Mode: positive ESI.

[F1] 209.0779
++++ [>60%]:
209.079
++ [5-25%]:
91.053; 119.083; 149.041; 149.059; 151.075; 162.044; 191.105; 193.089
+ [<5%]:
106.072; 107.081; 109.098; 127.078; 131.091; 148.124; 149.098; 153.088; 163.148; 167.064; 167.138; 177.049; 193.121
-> Best ion formula, uncertain: C9H14NaO4+. tR 2.4 min.

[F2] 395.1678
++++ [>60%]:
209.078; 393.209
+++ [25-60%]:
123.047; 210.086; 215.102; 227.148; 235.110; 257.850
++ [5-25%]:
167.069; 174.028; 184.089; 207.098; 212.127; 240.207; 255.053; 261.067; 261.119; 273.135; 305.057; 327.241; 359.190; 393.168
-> Losses from the precursor: HCl to 359.190, C6H12O6 to 215.102. tR 2.4 min.

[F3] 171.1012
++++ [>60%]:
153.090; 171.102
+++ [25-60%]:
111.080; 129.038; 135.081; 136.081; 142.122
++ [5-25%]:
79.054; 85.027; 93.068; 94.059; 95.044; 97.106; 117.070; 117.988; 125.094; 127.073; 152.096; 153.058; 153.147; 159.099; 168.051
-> Ion C9H15O3+, likely [M+H]+ of C9H14O3; structure open. tR 2.5 min.

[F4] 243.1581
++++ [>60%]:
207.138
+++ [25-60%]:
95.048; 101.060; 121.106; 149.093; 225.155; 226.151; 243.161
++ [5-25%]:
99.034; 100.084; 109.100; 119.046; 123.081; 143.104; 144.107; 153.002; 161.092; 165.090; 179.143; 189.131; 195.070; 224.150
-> Best ion formula, uncertain: C13H23O4+. Some main peaks are unassigned, so the spectrum may be mixed. tR 2.5 min.

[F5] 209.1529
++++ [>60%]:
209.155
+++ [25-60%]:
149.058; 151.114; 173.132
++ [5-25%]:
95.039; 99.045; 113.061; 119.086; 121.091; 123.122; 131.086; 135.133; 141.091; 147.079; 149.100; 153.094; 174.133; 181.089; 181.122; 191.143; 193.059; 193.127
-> Best ion formula, uncertain: C13H21O2+. Some main peaks are unassigned, so the spectrum may be mixed. tR 2.5 min.

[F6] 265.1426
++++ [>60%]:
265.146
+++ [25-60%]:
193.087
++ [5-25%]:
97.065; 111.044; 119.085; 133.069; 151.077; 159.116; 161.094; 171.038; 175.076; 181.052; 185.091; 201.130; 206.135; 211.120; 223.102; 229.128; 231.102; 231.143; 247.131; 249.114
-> Ion formula C15H21O4+; adduct and structure open. tR 2.5 min.

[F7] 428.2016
++++ [>60%]:
184.074
+++ [25-60%]:
265.142 [C15H21O4+]; 266.145; 428.203 [C17H35NO9P+ precursor]
++ [5-25%]:
91.049; 97.053; 117.070 [C9H9+]; 159.079 [C11H11O+]; 159.122; 189.116; 199.113 [C14H15O+]; 211.112; 223.061 [C11H11O5+]; 234.098 [C9H16NO6+]; 240.120; 242.171; 243.117; 251.125; 267.175; 342.153; 348.195 [C16H31NO5P+]; 383.218
-> Tentatively the lipid LPC 9:1;O2 (C17H34NO9P, [M+H]+). A better scan would help confirm this. Estimated probability 0.61. tR 2.5 min.

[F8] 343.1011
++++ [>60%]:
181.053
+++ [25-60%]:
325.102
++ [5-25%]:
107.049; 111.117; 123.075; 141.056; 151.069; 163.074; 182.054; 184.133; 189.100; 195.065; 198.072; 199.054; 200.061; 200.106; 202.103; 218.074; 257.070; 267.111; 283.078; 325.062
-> Best ion formula, uncertain: C15H19O9+. This spectrum alone may not be enough to confirm it. Some main peaks are unassigned, so the spectrum may be mixed. tR 2.5 min.

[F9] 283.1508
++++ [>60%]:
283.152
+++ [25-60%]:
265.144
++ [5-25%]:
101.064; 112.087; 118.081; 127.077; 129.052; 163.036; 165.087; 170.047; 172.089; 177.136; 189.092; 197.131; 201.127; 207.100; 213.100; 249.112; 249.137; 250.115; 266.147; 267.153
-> Best ion formula, uncertain: C15H23O5+. A better scan would help confirm this. tR 2.6 min.

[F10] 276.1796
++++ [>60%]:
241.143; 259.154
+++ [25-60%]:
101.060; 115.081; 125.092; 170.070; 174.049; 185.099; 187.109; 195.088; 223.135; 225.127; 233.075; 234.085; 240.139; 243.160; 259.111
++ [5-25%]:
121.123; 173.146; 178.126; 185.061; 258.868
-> Best ion formula, uncertain: C13H26NO5+. Some main peaks are unassigned, so the spectrum may be mixed. tR 2.6 min.

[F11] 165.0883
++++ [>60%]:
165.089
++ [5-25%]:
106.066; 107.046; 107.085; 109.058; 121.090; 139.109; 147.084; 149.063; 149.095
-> Best ion formula, uncertain: C8H14NaO2+. tR 2.6 min.

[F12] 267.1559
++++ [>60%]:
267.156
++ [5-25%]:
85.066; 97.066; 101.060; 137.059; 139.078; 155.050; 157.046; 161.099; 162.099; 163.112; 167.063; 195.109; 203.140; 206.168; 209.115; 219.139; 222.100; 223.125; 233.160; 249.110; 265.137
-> Best ion formula, uncertain: C15H23O4+. A better scan would help confirm this. tR 2.6 min.

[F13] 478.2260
++++ [>60%]:
115.038 [C5H7O3+]; 295.103 [C11H19O9+]
+++ [25-60%]:
85.028 [C4H5O2+]; 107.049 [C7H7O+]; 133.047; 173.063; 173.096 [C12H13O+]; 203.070 [C12H11O3+]; 209.119 [C12H17O3+]; 225.113 [C12H17O4+]; 265.087; 267.160 [C15H23O4+]; 296.104; 315.126; 337.113 [C13H21O10+]
++ [5-25%]:
146.054; 202.105 [C9H16NO4+]; 249.103; 263.129; 297.104; 379.130; 460.258
-> Best ion formula, uncertain: C21H36NO11+. Estimated probability 0.79. tR 2.6 min.

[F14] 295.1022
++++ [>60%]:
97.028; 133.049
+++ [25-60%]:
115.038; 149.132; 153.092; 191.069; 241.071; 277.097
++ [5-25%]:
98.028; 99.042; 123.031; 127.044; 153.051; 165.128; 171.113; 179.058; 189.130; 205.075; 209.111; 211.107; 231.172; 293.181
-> Best ion formula, uncertain: C11H19O9+. Some main peaks are unassigned, so the spectrum may be mixed. tR 2.6 min.

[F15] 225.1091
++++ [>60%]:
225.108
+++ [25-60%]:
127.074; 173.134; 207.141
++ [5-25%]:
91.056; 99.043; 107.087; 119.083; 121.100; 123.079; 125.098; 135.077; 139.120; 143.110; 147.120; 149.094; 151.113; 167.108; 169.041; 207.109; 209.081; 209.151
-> Fragments with one fitting formula: 107.087 C8H11+. tR 2.6 min.

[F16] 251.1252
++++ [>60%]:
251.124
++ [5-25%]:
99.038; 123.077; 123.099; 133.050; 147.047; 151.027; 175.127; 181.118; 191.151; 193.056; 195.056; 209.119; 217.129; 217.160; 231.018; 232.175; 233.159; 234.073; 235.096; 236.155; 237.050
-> Best ion formula, uncertain: C12H20NaO4+. This ion alone may not settle the call. tR 2.6 min.

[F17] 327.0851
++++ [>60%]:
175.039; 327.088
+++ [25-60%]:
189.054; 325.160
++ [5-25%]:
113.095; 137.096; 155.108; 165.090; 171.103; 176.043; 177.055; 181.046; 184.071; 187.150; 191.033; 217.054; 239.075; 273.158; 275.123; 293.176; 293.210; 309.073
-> Best ion formula, uncertain: C18H15O6+. A better scan would help confirm this. tR 2.6 min.

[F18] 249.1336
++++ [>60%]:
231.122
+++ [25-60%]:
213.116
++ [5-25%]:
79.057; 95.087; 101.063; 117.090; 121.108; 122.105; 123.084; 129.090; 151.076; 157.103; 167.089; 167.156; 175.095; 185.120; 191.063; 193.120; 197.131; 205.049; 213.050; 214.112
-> Best ion formula, uncertain: C11H21O6+. tR 2.7 min.

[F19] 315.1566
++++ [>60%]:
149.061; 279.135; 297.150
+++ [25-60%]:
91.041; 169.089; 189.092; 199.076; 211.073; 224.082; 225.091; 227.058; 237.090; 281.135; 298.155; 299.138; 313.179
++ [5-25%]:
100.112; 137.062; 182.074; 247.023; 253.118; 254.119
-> Best ion formula, uncertain: C19H23O4+. A better scan would help confirm this. Some main peaks are unassigned, so the spectrum may be mixed. tR 2.7 min.

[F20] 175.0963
++++ [>60%]:
175.097 [C8H15O4+ precursor]
++ [5-25%]:
111.082 [C7H11O+]; 113.095 [C7H13O+]; 157.085 [C8H13O3+]; 158.089
+ [<5%]:
83.083; 84.089; 95.086 [C7H11+]; 105.067; 111.018; 112.082; 129.089 [C7H13O2+]; 130.096; 131.105 [C7H15O2+]; 133.110; 139.074 [C8H11O2+]; 153.056; 156.971; 157.143; 158.043; 159.069; 159.106
-> Ion C8H15O4+, likely [M+H]+ of C8H14O4; structure open. Estimated probability 0.88. tR 2.7 min.

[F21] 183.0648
++++ [>60%]:
155.069 [C8H11O3+]; 183.065 [C9H11O4+ precursor]
+++ [25-60%]:
123.044 [C7H7O2+]
++ [5-25%]:
81.030; 95.048 [C6H7O+]; 97.096; 107.090; 109.100; 119.083; 124.047; 126.036; 132.979; 133.853; 137.094; 139.113; 140.045; 146.049; 153.053 [C8H9O3+]; 156.061; 165.083; 167.107; 173.082
-> Ion C9H11O4+, likely [M+H]+ of C9H10O4; structure open. Estimated probability 0.90. tR 2.7 min.
Chance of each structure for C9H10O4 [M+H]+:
Syringaldehyde, COc1cc(C=O)cc(OC)c1O, p=0.24
4,5-dihydroxy-2-methoxy-3-methylbenzaldehyde, COc1c(C=O)cc(O)c(O)c1C, p=0.09
methyl 3-(furan-2-yl)-2-methyloxirane-2-carboxylate, COC(=O)C1(C)OC1c1ccco1, p=0.08
something else, p=0.59

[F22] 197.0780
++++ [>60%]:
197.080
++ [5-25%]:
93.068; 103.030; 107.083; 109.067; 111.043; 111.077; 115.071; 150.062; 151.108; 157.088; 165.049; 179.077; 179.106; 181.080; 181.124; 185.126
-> Best ion formula, uncertain: C8H14NaO4+. tR 2.7 min.

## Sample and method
Mass spectrometer: maXis
This injection: run type: blank; method: reverse phase C18, positive ESI, Maxis Impact II
Title: Lululemon clothes study
Keywords: clothes, beauty
